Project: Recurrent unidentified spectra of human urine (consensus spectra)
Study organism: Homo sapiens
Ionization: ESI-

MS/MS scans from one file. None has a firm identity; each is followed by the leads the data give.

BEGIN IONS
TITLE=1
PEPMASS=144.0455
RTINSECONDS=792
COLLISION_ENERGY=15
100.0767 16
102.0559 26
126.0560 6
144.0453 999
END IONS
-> Tentative composition C9H6NO-.

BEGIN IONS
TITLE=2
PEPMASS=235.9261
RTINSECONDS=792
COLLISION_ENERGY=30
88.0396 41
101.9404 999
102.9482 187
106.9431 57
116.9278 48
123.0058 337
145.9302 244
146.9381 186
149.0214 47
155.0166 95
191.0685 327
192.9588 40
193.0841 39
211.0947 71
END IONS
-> Likely inorganic or metal-containing ion. A better scan would help confirm this.

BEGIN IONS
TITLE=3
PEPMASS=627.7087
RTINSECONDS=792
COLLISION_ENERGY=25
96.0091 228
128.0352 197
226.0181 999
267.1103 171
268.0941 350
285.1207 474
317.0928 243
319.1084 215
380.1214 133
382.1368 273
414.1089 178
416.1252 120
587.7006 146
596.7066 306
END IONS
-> Small ions: 128.0352 C5H6NO3-, 96.0091 C4H2NO2-. No formula scored well. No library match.

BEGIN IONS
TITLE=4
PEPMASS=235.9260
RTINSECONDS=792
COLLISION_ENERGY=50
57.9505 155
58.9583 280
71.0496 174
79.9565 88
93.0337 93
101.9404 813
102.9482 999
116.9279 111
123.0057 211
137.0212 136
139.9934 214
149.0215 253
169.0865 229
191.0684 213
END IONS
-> Likely inorganic or metal-containing ion.

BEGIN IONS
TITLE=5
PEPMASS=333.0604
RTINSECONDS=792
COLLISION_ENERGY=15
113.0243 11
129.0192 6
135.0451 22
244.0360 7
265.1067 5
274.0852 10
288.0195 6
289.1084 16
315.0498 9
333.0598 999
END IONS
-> Precursor loses H2O to 315.0498. Small ions: 113.0243 C5H5O3-. Commonly read as 113.0243 (hexuronic acid or hexose fragment), though other structures fit. No formula scored well. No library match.

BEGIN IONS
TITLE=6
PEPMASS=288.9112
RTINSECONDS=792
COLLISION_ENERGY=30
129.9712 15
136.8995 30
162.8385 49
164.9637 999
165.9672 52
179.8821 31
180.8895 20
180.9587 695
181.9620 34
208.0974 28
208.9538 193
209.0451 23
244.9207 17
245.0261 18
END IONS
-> Likely inorganic or metal-containing ion.

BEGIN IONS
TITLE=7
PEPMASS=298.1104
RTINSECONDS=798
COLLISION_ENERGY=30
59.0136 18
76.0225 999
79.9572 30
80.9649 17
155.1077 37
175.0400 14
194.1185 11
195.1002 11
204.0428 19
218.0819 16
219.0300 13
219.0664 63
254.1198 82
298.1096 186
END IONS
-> Ranked ion formulas (unconfirmed): C14H20NO4S- (score 0.11, explains 78%). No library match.

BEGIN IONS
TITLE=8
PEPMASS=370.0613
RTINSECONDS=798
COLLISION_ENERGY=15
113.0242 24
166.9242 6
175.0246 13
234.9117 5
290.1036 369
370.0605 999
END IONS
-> Precursor loses SO3 to 290.1036. Ranked ion formulas (unconfirmed): C15H16NO8S- (score 0.67, explains 86%). If right, neutral C15H17NO8S, [M-H]-. Under C15H16NO8S-: main product ions: 290.1036 C15H16NO5-, 113.0242 C5H5O3-. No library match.

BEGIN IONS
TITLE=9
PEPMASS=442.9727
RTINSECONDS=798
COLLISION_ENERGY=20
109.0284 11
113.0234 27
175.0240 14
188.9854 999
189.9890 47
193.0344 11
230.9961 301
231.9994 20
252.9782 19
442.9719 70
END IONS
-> Ranked ion formulas (unconfirmed): C16H11O11S2- (score 0.31, explains 100%). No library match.

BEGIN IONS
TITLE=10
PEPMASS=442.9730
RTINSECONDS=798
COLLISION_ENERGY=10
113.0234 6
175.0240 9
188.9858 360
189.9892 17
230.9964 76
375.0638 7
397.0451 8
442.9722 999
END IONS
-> Ranked ion formulas (unconfirmed): C16H11O11S2- (score 0.30, explains 87%). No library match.

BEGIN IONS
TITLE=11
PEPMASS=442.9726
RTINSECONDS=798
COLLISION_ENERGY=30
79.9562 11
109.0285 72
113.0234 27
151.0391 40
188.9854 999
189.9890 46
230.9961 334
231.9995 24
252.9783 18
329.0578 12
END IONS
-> Ranked ion formulas (unconfirmed): C16H11O11S2- (score 0.32, explains 96%). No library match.

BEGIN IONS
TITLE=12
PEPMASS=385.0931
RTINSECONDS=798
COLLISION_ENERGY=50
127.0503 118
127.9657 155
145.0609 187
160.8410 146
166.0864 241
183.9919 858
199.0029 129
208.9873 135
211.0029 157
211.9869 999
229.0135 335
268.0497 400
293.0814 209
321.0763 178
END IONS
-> Precursor loses CH2O2 + H2O to 321.0763. Small ions: 145.0609 C5H9N2O3-. Ranked ion formulas (unconfirmed): C12H21N2O10S- (score 0.34, explains 91%). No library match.

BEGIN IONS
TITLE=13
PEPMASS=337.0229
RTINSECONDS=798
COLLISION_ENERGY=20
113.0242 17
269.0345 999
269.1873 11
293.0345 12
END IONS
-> Ion C11H13O10S-, likely [M+HCOO]- of C10H12O8S; structure open. This ion alone may not settle the call.

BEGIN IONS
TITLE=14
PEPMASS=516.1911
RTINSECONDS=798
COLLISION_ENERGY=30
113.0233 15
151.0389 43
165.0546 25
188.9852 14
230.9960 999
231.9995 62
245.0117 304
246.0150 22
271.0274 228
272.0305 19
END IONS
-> Ranked ion formulas (unconfirmed): C23H34NO10S- (score 0.34, explains 100%). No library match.

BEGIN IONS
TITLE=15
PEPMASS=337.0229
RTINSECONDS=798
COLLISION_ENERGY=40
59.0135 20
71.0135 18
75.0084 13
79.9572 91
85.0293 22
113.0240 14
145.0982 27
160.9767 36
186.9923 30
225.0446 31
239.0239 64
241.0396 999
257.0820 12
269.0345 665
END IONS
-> Tentative composition C11H13O10S-. This ion alone may not settle the call.

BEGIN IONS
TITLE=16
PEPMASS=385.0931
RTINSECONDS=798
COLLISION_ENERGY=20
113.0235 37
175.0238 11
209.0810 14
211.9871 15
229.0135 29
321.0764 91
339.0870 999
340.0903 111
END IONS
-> Precursor loses CH2O2 to 339.0870. Ranked ion formulas (unconfirmed): C17H17F3N2O3P- (score 0.16, explains 100%). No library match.

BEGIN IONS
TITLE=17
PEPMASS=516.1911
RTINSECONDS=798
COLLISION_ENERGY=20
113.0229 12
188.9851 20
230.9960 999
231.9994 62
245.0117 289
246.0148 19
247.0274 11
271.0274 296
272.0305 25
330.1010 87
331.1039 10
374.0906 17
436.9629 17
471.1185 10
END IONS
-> Ranked ion formulas (unconfirmed): C23H34NO10S- (score 0.13, explains 94%). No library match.

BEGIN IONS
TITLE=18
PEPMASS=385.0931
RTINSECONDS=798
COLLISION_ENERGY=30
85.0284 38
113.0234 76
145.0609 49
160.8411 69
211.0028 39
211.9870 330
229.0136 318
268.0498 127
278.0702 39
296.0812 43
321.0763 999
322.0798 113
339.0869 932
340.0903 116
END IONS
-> Precursor loses CH2O2 to 339.0869, CH2O2 + H2O to 321.0763. Ranked ion formulas (unconfirmed): C12H21N2O10S- (score 0.44, explains 89%); C17H17F3N2O3P- (score 0.11, explains 96%). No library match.

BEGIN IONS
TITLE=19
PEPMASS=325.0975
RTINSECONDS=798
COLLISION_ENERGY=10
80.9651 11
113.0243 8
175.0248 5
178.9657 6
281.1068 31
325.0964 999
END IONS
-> Ion C12H21O8S-, likely [M-H]- of C12H22O8S; structure open. A better scan would help confirm this.
Annotated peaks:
- m/z 80.9651 HO3S-
- m/z 113.0243 C5H5O3-
- m/z 175.0248 C6H7O6-
- m/z 178.9657 C4H3O6S-
- m/z 281.1068 C11H21O6S-
- m/z 325.0964 precursor

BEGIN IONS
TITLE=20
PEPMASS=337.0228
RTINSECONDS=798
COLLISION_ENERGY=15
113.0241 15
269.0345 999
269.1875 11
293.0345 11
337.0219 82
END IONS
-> Ion C11H13O10S-, likely [M+HCOO]- of C10H12O8S; structure open. This ion alone may not settle the call.

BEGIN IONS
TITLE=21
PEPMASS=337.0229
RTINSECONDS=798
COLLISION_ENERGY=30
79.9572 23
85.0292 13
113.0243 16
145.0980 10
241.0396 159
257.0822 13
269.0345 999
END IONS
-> Ion C11H13O10S-, likely [M+HCOO]- of C10H12O8S; structure open. This ion alone may not settle the call.

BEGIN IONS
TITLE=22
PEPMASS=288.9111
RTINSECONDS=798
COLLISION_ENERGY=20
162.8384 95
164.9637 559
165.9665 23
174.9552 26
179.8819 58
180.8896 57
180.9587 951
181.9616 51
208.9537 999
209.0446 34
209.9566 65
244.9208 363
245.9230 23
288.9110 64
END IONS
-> Likely inorganic or metal-containing ion.

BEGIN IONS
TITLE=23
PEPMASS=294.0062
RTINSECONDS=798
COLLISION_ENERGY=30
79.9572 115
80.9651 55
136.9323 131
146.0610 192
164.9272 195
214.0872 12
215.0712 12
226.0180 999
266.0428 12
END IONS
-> Ranked ion formulas (unconfirmed): C12H8NO6S- (score 0.12, explains 64%). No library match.

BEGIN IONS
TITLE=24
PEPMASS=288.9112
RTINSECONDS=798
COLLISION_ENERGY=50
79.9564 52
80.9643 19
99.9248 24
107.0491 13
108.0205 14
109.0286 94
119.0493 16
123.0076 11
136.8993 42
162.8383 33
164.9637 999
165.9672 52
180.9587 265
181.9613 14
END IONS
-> Likely inorganic or metal-containing ion.

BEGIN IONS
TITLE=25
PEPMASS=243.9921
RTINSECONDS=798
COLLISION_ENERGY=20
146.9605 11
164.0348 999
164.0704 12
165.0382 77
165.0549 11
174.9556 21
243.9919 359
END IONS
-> Ion C8H6NO6S-, likely [M-H]- of C8H7NO6S; structure open.
Annotated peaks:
- m/z 164.0348 C8H6NO3-
- m/z 243.9919 precursor

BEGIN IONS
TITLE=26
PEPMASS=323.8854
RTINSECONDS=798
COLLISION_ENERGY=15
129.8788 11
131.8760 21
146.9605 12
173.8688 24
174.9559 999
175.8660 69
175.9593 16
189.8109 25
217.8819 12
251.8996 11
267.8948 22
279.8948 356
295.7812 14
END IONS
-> Likely inorganic or metal-containing ion.

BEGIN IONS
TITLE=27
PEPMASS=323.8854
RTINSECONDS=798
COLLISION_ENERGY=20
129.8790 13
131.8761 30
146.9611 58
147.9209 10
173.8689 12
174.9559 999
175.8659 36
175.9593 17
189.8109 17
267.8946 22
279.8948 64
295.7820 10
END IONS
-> Likely inorganic or metal-containing ion.

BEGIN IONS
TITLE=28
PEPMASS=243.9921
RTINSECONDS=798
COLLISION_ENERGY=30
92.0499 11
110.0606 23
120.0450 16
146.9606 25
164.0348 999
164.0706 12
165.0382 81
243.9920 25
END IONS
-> Ion C8H6NO6S-, likely [M-H]- of C8H7NO6S; structure open.
Annotated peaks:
- m/z 164.0348 C8H6NO3-
- m/z 243.9920 precursor

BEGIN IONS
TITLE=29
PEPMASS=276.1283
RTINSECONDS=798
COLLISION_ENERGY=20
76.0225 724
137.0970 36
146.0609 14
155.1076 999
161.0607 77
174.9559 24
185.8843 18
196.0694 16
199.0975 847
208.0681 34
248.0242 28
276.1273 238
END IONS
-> Ranked ion formulas (unconfirmed): C12H22NO4S- (score 0.80, explains 81%). If right, neutral C12H23NO4S, [M-H]-. Under C12H22NO4S-: fragment formulas: 199.0975 C10H15O4-, 161.0607 C10H9O2-, 155.1076 C9H15O2-, 76.0225 C2H6NS-. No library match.
